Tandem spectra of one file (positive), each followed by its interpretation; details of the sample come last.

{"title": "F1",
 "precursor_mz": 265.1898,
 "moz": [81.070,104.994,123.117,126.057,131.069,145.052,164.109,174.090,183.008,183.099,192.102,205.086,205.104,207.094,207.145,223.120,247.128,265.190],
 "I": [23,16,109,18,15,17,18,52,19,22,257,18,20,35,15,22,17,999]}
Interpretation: Best ion formula, uncertain: C15H25N2O2+. It comes off at 24 s.
Fragment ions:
265.190 C15H25N2O2+ precursor
192.102 C11H14NO2+ loss of C4H11N
123.117 C9H15+
81.070 C6H9+

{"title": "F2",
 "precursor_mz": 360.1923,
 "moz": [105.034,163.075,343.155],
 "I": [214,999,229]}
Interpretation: Best ion formula, uncertain: C22H27NNaO2+. Another ion of the same compound would help confirm this. It comes off at 58 s.
Fragment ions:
163.075 C10H11O2+
105.034 C7H5O+

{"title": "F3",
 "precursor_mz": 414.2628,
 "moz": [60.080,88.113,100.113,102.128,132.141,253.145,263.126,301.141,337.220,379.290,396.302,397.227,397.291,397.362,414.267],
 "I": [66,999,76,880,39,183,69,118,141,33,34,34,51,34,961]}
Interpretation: Fragments with one fitting formula: 102.128 C6H16N+, 100.113 C6H14N+, 88.113 C5H14N+, 60.080 C3H10N+. It comes off at 63 s.

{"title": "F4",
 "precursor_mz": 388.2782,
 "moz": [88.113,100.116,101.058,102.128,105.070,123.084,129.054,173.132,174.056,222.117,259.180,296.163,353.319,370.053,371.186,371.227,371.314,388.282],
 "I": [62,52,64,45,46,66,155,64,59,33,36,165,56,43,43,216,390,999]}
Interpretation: Fragments with one fitting formula: 105.070 C8H9+, 102.128 C6H16N+, 88.113 C5H14N+. It comes off at 75 s.

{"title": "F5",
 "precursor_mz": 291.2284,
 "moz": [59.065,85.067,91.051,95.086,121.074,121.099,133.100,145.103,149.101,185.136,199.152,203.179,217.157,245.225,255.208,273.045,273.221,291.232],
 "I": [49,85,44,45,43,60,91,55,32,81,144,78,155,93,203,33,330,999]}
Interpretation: Best ion formula, uncertain: C17H32NaO2+. It comes off at 81 s.
Fragment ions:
291.232 C17H32NaO2+ precursor
273.221 C17H30NaO+ loss of H2O
217.157 C13H22NaO+ loss of C4H10O
95.086 C7H11+

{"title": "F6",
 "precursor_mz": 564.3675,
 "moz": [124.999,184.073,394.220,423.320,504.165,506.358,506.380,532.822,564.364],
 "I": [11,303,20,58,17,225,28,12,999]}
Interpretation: Probably PC 20:1, C28H54NO8P, as [M+H]+. It comes off at 121 s.
Fragment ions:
564.364 C28H55NO8P+ precursor
506.358 C26H53NO6P+ loss of C2H2O2
184.073 C5H15NO4P+

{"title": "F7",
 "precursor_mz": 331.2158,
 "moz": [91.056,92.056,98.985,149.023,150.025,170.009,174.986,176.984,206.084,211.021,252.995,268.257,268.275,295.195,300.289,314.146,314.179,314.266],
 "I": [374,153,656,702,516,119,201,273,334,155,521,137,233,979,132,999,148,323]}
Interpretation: Precursor loses 2 H2O to 295.195. It comes off at 135 s.

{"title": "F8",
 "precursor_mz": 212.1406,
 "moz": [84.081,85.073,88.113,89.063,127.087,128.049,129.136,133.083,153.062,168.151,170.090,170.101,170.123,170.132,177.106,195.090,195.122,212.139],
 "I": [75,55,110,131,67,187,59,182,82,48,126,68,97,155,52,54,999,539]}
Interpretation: Fragments with one fitting formula: 88.113 C5H14N+, 84.081 C5H10N+. It comes off at 140 s.

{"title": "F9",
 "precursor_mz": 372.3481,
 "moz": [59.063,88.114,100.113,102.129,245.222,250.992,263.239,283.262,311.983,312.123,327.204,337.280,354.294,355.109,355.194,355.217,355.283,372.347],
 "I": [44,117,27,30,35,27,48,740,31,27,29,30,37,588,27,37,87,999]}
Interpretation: Best ion formula, uncertain: C22H46NO3+. It comes off at 141 s.

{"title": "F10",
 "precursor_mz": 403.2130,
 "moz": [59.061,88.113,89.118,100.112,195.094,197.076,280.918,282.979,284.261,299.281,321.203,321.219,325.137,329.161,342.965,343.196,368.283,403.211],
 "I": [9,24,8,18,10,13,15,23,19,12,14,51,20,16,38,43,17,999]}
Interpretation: Fragments with one fitting formula: 100.112 C6H14N+, 88.113 C5H14N+, 59.061 C2H7N2+. It comes off at 145 s.

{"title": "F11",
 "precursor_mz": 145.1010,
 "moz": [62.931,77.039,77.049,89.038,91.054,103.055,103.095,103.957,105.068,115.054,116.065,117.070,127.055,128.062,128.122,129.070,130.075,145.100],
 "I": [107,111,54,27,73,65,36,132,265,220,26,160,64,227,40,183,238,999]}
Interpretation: Best ion formula, uncertain: C11H13+. May be an in-source fragment. It comes off at 158 s.

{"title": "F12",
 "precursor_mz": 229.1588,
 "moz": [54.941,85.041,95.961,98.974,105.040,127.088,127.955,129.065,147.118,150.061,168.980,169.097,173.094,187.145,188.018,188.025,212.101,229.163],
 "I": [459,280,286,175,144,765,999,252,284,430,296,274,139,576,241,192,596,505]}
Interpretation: Fragments with one fitting formula: 147.118 C11H15+. It comes off at 158 s.

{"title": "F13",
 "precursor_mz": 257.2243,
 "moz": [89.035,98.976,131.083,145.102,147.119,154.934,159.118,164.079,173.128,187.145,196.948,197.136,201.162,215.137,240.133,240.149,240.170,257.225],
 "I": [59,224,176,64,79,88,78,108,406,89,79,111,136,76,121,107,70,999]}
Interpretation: Precursor loses C4H8 to 201.162. It comes off at 164 s.

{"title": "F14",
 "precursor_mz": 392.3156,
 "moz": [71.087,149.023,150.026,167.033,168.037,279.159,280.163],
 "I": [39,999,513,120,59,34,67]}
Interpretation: Best ion formula, uncertain: C24H42NO3+. This spectrum alone may not be enough to confirm it. It comes off at 205 s.
Fragment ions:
149.023 C8H5O3+

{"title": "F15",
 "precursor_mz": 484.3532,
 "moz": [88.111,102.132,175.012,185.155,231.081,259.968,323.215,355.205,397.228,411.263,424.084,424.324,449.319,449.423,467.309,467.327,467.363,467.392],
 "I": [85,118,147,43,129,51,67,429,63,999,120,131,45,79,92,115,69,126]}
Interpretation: Precursor loses NH3 to 467.327. Fragments with one fitting formula: 88.111 C5H14N+. It comes off at 251 s.

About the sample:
Source: Mus musculus
Study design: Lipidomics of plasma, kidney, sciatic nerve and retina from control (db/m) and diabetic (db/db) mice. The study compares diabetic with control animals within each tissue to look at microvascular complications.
This injection: health: control; genotype: db/m; material: retina; enos background: +/+
Study: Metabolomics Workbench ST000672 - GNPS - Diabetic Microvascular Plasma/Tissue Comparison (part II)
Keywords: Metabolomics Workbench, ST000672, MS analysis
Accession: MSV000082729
